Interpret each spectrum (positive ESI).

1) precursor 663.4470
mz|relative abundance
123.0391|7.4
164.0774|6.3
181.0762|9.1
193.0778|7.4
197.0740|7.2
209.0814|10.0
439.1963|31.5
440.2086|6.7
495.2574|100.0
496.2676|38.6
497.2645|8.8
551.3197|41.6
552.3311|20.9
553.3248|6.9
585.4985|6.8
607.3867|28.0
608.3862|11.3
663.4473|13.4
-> Best ion formula, uncertain: C42H64O4P+. This spectrum alone may not be enough to confirm it. Much of the strong signal is not assigned to this ion. Retention 768 s.

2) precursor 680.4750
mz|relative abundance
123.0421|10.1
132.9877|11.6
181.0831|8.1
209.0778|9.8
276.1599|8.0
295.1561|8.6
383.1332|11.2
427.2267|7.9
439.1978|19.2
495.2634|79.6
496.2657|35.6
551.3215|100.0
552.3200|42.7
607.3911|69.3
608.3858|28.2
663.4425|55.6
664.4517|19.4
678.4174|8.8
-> Best ion formula, uncertain: C42H67NO4P+. This scan alone may not settle the call. Retention 769 s.

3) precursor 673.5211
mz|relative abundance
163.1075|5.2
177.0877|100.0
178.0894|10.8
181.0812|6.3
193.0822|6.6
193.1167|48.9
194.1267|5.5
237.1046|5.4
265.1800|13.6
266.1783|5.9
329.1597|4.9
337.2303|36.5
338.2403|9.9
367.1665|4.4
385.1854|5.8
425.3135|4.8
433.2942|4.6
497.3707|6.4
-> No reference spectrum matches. Ranked ion formulas (unconfirmed): C35H75N2NaO6P+ (score 0.10, explains 93%). Retention 693 s.

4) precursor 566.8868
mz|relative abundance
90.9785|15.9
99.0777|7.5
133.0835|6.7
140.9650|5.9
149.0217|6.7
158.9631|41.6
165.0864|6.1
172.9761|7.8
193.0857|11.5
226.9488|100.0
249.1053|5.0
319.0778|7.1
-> Likely inorganic or metal-containing ion. Retention 794 s.

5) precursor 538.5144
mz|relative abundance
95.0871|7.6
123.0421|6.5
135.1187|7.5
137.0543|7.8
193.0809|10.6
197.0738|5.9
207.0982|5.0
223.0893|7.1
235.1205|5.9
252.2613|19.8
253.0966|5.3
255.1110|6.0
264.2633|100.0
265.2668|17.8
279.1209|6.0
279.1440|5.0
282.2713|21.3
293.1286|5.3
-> Composition C34H68NO3+; not identified further. Much of the strong signal is not assigned to this ion. Retention 749 s.

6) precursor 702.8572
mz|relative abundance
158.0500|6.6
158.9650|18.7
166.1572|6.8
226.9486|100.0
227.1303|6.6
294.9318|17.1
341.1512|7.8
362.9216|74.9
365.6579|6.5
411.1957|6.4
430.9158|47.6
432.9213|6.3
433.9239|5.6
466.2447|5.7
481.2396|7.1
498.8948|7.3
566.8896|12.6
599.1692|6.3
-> Reads as salt cluster ion (C10H6O16F6Na9+). Retention 793 s.

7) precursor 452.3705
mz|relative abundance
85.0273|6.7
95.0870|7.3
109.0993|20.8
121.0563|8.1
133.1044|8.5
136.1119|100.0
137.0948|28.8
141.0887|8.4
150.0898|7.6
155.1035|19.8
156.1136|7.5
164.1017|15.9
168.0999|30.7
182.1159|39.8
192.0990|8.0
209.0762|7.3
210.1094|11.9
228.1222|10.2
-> Best ion formula, uncertain: C27H50NO4+. Retention 579 s.

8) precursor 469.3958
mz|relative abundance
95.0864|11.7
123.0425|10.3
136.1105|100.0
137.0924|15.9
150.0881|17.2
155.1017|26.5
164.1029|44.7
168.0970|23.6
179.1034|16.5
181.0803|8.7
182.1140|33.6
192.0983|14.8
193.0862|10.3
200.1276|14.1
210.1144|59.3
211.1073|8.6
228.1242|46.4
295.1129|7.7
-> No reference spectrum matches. Ranked ion formulas (unconfirmed): C27H53N2O4+ (score 0.18, explains 65%). Small ions: 95.0864 C7H11+. Retention 581 s.

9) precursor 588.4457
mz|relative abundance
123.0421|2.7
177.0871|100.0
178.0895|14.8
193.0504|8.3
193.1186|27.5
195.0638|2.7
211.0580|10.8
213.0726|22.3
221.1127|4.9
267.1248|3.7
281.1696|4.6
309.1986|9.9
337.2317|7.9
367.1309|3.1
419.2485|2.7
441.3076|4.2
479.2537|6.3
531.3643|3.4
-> Best ion formula, uncertain: C32H62NO8+. Another ion of the same compound would help confirm this. Much of the strong signal is not assigned to this ion. Retention 605 s.

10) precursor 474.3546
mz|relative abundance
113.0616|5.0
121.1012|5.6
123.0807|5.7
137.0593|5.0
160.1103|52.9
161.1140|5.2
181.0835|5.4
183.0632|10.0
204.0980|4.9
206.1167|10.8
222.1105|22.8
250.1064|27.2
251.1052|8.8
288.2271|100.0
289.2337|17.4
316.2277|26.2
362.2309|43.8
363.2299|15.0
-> Best ion formula, uncertain: C29H48NO4+. Retention 614 s.

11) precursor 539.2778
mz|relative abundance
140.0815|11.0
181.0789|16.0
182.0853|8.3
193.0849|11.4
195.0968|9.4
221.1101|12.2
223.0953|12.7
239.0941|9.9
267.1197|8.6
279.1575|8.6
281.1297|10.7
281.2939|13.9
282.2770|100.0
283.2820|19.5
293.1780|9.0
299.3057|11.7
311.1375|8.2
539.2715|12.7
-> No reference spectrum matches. Formula: undetermined. Retention 624 s.

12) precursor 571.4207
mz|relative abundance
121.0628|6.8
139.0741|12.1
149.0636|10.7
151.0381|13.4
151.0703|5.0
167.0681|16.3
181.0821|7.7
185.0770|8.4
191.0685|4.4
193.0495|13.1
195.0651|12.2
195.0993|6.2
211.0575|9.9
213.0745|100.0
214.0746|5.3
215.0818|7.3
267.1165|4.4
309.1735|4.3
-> Best ion formula, uncertain: C32H59O8+. Retention 603 s.

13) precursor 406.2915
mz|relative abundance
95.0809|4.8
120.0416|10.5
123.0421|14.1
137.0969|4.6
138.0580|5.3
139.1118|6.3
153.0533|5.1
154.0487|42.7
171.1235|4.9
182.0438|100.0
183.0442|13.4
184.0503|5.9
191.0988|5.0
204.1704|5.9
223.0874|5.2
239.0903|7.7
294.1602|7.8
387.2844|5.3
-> Best ion formula, uncertain: C24H40NO4+. Retention 581 s.

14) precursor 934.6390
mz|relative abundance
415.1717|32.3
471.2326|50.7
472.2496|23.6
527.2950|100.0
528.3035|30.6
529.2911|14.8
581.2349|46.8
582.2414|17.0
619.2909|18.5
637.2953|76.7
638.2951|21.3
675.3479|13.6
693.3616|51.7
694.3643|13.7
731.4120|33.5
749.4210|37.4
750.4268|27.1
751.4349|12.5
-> Best ion formula, uncertain: C56H88NO10+. Retention 600 s.

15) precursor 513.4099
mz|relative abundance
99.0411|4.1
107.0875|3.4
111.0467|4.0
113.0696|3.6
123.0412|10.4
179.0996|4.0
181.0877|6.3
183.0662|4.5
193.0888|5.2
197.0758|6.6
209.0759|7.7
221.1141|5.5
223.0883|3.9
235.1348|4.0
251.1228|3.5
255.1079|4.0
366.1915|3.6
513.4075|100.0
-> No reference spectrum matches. Formula: undetermined. Retention 597 s.

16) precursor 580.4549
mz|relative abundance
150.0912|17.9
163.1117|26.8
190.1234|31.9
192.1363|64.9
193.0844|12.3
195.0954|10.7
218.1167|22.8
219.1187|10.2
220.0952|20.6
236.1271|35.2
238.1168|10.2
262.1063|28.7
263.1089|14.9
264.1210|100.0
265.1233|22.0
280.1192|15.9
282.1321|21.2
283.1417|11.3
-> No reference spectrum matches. Formula: undetermined. Small ions: 163.1117 C11H15O+. Retention 614 s.

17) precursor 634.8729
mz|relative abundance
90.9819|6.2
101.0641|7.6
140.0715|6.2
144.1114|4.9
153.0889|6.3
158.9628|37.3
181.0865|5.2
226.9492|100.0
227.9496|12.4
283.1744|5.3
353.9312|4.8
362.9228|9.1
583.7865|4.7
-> Likely inorganic or metal-containing ion. Retention 794 s.

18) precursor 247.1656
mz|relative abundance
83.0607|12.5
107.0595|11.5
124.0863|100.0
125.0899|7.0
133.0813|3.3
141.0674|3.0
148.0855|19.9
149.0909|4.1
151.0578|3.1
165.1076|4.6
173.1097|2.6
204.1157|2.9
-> Best ion formula, uncertain: C12H19N6+. Retention 795 s.

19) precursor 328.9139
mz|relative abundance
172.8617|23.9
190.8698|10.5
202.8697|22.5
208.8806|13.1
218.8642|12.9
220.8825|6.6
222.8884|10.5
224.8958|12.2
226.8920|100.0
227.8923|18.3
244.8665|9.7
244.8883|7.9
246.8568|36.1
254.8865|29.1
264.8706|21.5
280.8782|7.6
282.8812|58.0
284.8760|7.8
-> Likely inorganic or metal-containing ion. Retention 804 s.

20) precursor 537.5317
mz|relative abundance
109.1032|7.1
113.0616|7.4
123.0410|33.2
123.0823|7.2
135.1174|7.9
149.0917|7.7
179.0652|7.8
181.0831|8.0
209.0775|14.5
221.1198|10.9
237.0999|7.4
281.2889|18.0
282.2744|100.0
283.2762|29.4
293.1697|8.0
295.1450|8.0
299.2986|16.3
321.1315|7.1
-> Best ion formula, uncertain: C34H69N2O2+. Much of the strong signal is not assigned to this ion. Retention 631 s.

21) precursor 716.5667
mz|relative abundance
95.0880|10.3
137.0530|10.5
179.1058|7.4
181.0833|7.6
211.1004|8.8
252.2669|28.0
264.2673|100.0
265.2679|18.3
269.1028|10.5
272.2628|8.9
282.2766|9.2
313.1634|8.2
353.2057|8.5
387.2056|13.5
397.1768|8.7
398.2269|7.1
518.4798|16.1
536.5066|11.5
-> Probably HexCer 34:1;O3, C40H77NO9, as [M+H]+. Retention 632 s.

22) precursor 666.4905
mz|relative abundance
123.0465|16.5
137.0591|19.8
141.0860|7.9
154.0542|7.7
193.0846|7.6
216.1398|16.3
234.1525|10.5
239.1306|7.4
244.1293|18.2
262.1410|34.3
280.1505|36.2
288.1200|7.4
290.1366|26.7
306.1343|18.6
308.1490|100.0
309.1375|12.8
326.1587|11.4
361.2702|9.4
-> Best ion formula, uncertain: C38H68NO8+. Retention 613 s.

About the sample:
MS platform: maXis
Study design: Fecal sample LC-MS/MS data from patients with varying inflammatory bowel disease severity.
Run type: blank
Dataset: IBD Severity
Repository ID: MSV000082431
